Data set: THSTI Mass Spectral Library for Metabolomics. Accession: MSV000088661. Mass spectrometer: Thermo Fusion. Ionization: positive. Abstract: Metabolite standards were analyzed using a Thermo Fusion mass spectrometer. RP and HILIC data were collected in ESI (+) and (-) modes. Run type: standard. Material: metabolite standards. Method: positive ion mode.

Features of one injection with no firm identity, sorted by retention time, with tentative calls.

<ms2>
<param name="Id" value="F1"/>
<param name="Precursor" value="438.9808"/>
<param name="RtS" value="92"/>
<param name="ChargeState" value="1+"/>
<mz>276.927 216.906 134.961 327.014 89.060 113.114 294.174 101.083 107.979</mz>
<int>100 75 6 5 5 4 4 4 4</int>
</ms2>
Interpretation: Likely inorganic or metal-containing ion.

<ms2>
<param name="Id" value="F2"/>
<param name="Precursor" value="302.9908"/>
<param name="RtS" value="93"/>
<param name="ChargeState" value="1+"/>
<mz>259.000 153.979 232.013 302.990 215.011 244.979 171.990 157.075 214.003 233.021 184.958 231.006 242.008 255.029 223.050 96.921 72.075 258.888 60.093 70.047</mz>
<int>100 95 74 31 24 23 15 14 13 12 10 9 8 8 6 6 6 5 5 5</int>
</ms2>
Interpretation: Likely metal adduct ion.

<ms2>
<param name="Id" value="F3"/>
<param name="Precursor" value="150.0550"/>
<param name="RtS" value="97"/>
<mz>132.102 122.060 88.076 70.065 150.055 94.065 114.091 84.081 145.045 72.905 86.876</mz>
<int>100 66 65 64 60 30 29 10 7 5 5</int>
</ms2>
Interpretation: Composition C8H8NO2+; not identified further.
